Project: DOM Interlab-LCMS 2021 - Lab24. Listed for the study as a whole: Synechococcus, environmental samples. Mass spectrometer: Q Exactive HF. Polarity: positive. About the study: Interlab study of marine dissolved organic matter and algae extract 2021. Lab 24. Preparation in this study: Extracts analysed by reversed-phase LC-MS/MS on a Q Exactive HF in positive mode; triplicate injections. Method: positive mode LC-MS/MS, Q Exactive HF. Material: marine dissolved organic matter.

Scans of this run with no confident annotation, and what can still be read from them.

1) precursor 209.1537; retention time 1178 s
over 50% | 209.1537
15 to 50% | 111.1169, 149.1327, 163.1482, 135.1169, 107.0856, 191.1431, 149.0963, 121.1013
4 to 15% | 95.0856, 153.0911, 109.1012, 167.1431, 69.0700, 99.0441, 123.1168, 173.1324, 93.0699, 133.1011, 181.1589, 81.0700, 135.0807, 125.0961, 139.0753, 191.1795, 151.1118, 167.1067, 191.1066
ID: Ion formula C13H21O2+; adduct and structure open. A better scan would help confirm this. (p = 0.98).
Peaks: 209.1537: C13H21O2+ (precursor) | 191.1431: C13H19O+ (loss of H2O) | 181.1589: C12H21O+ (loss of CO) | 173.1324: C13H17+ (loss of 2 H2O) | 167.1431: C11H19O+ (loss of C2H2O) | 167.1067: C10H15O2+ (loss of C3H6) | 163.1482: C12H19+ (loss of CH2O2) | 153.0911: C9H13O2+ (loss of C4H8) | 151.1118: C10H15O+ (loss of C3H6O) | 149.1327: C11H17+ (loss of C2H4O2) | 149.0963: C10H13O+ (loss of C3H8O) | 139.0753: C8H11O2+ (loss of C5H10) | 135.1169: C10H15+ (loss of C3H6O2) | 135.0807: C9H11O+ (loss of C4H10O) | 133.1011: C10H13+ (loss of C3H8O2) | 125.0961: C8H13O+ (loss of C5H8O) | 123.1168: C9H15+ (loss of C4H6O2) | 121.1013: C9H13+ (loss of C4H8O2) | 111.1169: C8H15+ (loss of C5H6O2) | 109.1012: C8H13+ | 107.0856: C8H11+ | 99.0441: C5H7O2+ | 95.0856: C7H11+ | 93.0699: C7H9+ | 81.0700: C6H9+ | 69.0700: C5H9+

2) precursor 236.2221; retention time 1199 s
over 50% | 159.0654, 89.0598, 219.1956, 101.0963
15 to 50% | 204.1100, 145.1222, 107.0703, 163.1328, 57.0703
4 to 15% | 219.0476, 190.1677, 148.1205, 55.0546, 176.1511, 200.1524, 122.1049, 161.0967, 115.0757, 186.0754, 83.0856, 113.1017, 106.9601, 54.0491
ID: Ion formula C12H30NO3+; adduct and structure open. (p = 1.00).
Peaks: 219.1956: C12H27O3+ (loss of NH3) | 163.1328: C8H19O3+ (loss of C4H11N) | 115.0757: C6H11O2+ | 107.0703: C4H11O3+ | 101.0963: C6H13O+ | 83.0856: C6H11+ | 57.0703: C4H9+ | 55.0546: C4H7+

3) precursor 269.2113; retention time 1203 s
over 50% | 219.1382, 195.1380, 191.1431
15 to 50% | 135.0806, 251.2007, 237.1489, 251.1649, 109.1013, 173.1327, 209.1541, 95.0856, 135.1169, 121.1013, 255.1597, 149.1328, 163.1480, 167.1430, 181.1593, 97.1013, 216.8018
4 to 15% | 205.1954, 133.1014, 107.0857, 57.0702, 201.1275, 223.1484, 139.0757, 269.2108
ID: Ion formula C16H29O3+; adduct and structure open. (p = 0.95).
Peaks: 269.2108: C16H29O3+ (precursor) | 251.2007: C16H27O2+ (loss of H2O) | 209.1541: C13H21O2+ (loss of C3H8O) | 205.1954: C15H25+ (loss of CH2O2 + H2O) | 195.1380: C12H19O2+ (loss of C4H10O) | 191.1431: C13H19O+ (loss of C3H10O2) | 181.1593: C12H21O+ (loss of C4H8O2) | 173.1327: C13H17+ (loss of C3H12O3) | 167.1430: C11H19O+ | 163.1480: C12H19+ | 149.1328: C11H17+ | 139.0757: C8H11O2+ | 135.1169: C10H15+ | 135.0806: C9H11O+ | 133.1014: C10H13+ | 121.1013: C9H13+ | 109.1013: C8H13+ | 107.0857: C8H11+ | 97.1013: C7H13+ | 95.0856: C7H11+ | 57.0702: C4H9+
